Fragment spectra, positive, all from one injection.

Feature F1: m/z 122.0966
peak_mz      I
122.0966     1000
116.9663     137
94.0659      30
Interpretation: Reads as inorganic or metal-containing ion. This scan alone may not settle the call. RT 1020 s.

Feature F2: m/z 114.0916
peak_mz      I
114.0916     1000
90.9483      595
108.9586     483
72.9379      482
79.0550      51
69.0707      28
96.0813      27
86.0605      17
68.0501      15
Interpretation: Ion formula probably C6H12NO+. Much of the strong signal is not assigned to this ion. RT 1023 s.

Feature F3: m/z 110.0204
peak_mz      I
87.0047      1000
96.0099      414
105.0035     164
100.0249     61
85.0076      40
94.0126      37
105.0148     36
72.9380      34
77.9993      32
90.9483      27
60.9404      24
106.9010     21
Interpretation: Reads as magnesium adduct ion (MgC2H4N3O+). RT 1023 s.

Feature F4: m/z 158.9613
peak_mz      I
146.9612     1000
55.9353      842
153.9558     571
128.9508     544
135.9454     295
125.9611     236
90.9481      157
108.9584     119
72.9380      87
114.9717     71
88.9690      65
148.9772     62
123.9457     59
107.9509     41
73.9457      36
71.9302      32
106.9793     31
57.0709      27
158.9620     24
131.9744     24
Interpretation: Reads as inorganic or metal-containing ion. RT 1024 s.

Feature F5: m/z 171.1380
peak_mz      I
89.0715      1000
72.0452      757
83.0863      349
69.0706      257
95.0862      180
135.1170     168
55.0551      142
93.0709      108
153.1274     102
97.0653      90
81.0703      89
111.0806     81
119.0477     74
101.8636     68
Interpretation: Ion C10H19O2+, likely [M+H]+ of C10H18O2; structure open. RT 1028 s.

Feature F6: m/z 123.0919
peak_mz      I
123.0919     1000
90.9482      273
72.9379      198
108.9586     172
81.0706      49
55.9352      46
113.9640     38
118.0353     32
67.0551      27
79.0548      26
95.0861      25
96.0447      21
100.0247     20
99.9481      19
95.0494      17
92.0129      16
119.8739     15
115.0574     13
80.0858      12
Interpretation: Ion formula probably C7H11N2+. This spectrum alone may not be enough to confirm it. RT 1032 s.

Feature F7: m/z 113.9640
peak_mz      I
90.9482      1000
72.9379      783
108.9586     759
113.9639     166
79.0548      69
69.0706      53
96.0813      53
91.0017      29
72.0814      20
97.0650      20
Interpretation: Reads as iron adduct ion (FeC2H4NO+). RT 1034 s.

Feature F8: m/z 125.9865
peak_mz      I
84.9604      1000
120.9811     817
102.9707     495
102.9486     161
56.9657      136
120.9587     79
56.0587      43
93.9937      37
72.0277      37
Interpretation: Reads as inorganic or metal-containing ion. RT 1036 s.

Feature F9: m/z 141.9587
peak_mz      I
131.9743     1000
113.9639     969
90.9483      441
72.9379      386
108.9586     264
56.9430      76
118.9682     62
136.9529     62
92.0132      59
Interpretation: Reads as inorganic or metal-containing ion. RT 1038 s.

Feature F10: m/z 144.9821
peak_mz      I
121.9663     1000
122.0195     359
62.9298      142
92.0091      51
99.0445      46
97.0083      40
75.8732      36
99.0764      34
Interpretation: Reads as inorganic or metal-containing ion. RT 1040 s.

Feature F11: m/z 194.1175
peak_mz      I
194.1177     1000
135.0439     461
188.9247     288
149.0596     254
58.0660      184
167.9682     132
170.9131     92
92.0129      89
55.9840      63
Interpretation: Tentatively (4-carboxyphenyl)methyl-trimethylazanium, C[N+](C)(C)Cc1ccc(C(=O)O)cc1 (C11H16NO2, [M]+). RT 1044 s.
Chance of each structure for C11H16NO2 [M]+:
(4-carboxyphenyl)methyl-trimethylazanium, C[N+](C)(C)Cc1ccc(C(=O)O)cc1, p=64%
(3-carboxyphenyl)methyl-trimethylazanium, C[N+](C)(C)Cc1cccc(C(=O)O)c1, p=3%
not listed, p=33%
Assigned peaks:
58.0660: C3H8N+ loss of C8H8O2
135.0439: C8H7O2+ loss of C3H9N
149.0596: C9H9O2+ loss of C2H7N
194.1177: precursor

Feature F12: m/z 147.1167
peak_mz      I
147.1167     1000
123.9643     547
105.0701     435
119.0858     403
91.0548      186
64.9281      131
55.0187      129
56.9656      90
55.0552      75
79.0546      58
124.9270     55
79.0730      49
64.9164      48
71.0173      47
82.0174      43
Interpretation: Ion formula C11H15+; adduct and structure open. RT 1047 s.
Chance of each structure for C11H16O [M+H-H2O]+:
p-tert-Butylbenzyl alcohol, CC(C)(C)c1ccc(CO)cc1, p=18%
2-tert-butyl-4-methylidenecyclohexa-2,5-dien-1-ol, C=C1C=CC(O)C(C(C)(C)C)=C1, p=5%
not listed, p=77%
Assigned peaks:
55.0552: C4H7+ loss of C7H8
79.0546: C6H7+ loss of C5H8
91.0548: C7H7+ loss of C4H8
105.0701: C8H9+ loss of C3H6
119.0858: C9H11+ loss of C2H4
147.1167: precursor

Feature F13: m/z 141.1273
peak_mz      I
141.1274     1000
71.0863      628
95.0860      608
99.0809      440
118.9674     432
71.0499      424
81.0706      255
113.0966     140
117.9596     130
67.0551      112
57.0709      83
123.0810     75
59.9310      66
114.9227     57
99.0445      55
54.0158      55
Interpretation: Ion C9H17O+, likely [M+H]+ of C9H16O; structure open. RT 1050 s.
Chance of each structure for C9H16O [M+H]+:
1-Nonen-4-one, C=CCC(=O)CCCCC, p=10%
not listed, p=90%
Assigned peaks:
57.0709: C4H9+ loss of C5H8O
67.0551: C5H7+ loss of C4H10O
71.0499: C4H7O+ loss of C5H10
71.0863: C5H11+ loss of C4H6O
81.0706: C6H9+ loss of C3H8O
95.0860: C7H11+ loss of C2H6O
99.0809: C6H11O+ loss of C3H6
113.0966: C7H13O+ loss of C2H4
141.1274: precursor

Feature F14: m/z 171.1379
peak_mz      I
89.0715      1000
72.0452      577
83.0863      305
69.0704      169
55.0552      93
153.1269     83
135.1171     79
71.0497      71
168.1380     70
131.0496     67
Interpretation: Ion C10H19O2+, likely [M+H]+ of C10H18O2; structure open. RT 1050 s.

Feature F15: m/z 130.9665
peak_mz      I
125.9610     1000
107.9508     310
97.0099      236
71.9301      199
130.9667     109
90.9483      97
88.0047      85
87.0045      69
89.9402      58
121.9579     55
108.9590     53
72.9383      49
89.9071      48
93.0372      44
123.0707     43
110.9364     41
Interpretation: Reads as inorganic or metal-containing ion. RT 1052 s.

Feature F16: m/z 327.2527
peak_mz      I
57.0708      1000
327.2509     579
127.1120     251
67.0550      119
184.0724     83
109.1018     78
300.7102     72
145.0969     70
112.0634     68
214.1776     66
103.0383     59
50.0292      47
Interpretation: By mass alone: 127.1120 C8H15O+, 109.1018 C8H13+. RT 1053 s.

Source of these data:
Acquired on: Q Exactive
Study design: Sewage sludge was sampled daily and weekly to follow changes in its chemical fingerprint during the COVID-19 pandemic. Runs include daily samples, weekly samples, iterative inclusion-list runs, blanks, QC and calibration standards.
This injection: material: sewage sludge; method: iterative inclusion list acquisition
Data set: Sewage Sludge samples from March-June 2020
